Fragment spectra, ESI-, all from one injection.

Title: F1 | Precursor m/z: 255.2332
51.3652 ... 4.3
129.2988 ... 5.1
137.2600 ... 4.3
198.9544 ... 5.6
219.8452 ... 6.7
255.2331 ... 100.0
The ion is C16H31O2-. This scan alone may not settle the call. It comes off at 7.8 min. Energy setting: 77.

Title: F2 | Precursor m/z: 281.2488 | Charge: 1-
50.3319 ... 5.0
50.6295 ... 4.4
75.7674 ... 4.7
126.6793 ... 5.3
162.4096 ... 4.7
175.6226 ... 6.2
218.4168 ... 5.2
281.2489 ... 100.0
Ion formula probably C18H33O2-. This scan alone may not settle the call. It comes off at 7.8 min. Energy setting: 77.

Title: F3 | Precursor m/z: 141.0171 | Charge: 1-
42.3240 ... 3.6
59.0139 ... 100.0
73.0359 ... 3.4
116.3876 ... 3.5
Ion formula probably C4H6NaO4-. Another ion of the same compound would help confirm this. It comes off at 7.8 min. Energy setting: 77.
Assigned peaks: 59.0139: C2H3O2- (loss of C2H3NaO2)

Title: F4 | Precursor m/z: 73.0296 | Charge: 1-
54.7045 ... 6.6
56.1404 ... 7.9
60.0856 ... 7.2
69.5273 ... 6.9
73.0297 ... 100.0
Ion formula probably C3H5O2-. This scan alone may not settle the call. It comes off at 7.8 min. Energy setting: 77.

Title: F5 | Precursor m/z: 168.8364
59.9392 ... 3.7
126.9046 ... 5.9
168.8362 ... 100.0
Reads as inorganic or metal-containing ion. This scan alone may not settle the call. It comes off at 7.8 min. Energy setting: 77.

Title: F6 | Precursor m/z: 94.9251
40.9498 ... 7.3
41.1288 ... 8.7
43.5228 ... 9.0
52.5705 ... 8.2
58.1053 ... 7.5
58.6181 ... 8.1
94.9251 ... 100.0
Reads as inorganic or metal-containing ion. This scan alone may not settle the call. It comes off at 7.8 min. Energy setting: 77.

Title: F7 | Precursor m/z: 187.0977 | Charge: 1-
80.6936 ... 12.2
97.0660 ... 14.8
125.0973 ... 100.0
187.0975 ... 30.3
C9H16O4, seen as [M-H]-; assigned to Azelaic acid, O=C(O)CCCCCCCC(=O)O. It comes off at 7.8 min. Energy setting: 77.
Possible structures for C9H16O4 [M-H]- (probability): Azelaic acid, O=C(O)CCCCCCCC(=O)O (91%); other (9%)
Assigned peaks: 97.0660: C6H9O- (loss of C3H6O3); 125.0973: C8H13O- (loss of CH2O3); 187.0975: C9H15O4- precursor

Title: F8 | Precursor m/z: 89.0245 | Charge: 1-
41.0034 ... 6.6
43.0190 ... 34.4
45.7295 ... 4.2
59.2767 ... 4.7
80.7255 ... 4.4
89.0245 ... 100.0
The ion is C3H5O3-. It comes off at 7.9 min. Energy setting: 77.
Assigned peaks: 41.0034: C2HO- (loss of CH4O2); 43.0190: C2H3O- (loss of CH2O2); 89.0245: C3H5O3- precursor

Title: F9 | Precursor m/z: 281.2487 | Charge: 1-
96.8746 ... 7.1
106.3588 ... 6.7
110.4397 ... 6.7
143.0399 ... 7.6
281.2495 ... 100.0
The ion is C18H33O2-. This scan alone may not settle the call. It comes off at 7.9 min. Energy setting: 77.

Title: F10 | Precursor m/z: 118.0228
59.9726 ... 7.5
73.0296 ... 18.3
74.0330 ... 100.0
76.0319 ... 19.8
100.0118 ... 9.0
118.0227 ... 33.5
The ion is C4H5O4-. The selected precursor is its M+1 isotope peak. It comes off at 7.9 min. Energy setting: 77.

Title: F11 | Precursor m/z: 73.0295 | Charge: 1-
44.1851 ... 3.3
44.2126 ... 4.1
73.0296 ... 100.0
Ion formula probably C3H5O2-. This scan alone may not settle the call. It comes off at 7.9 min. Energy setting: 77.

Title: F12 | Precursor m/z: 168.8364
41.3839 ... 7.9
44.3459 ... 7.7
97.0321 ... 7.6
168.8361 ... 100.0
Reads as inorganic or metal-containing ion. This scan alone may not settle the call. It comes off at 7.9 min. Energy setting: 77.

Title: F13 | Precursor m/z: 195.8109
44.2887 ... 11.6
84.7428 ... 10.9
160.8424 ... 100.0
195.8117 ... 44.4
Reads as inorganic or metal-containing ion. This scan alone may not settle the call. It comes off at 7.9 min. Energy setting: 77.

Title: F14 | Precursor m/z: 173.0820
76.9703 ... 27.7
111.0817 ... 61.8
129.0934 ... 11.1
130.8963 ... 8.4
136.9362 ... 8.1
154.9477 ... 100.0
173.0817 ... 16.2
Likely formula C8H14O4 ([M-H]-, ion C8H13O4-). The spectrum may be mixed. It comes off at 7.9 min. Energy setting: 77.

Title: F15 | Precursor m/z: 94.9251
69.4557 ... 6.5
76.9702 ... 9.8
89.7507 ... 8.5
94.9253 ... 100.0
Reads as inorganic or metal-containing ion. This scan alone may not settle the call. It comes off at 7.9 min. Energy setting: 77.

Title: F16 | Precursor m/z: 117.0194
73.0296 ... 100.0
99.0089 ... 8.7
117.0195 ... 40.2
Tentatively Succinic acid, O=C(O)CCC(=O)O (C4H6O4, [M-H]-). It comes off at 7.9 min. Energy setting: 77.
Possible structures for C4H6O4 [M-H]- (probability): Succinic acid, O=C(O)CCC(=O)O (50%); other (50%)
Assigned peaks: 73.0296: C3H5O2- (loss of CO2); 99.0089: C4H3O3- (loss of H2O); 117.0195: C4H5O4- precursor

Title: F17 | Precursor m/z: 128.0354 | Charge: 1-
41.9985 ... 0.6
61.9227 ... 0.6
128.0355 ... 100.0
The ion is C5H6NO3-. It comes off at 7.9 min. Energy setting: 77.
Assigned peaks: 41.9985: CNO- (loss of C4H6O2); 128.0355: C5H6NO3- precursor

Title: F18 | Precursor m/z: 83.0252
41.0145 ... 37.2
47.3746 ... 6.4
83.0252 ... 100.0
The ion is C3H3N2O-. This scan alone may not settle the call. It comes off at 7.9 min. Energy setting: 77.

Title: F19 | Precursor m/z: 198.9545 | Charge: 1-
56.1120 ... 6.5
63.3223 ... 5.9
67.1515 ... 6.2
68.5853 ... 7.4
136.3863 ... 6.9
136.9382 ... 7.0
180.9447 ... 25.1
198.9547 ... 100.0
Reads as inorganic or metal-containing ion. It comes off at 7.9 min. Energy setting: 77.

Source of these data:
Instrument: Thermo Orbitrap Exploris 240
Run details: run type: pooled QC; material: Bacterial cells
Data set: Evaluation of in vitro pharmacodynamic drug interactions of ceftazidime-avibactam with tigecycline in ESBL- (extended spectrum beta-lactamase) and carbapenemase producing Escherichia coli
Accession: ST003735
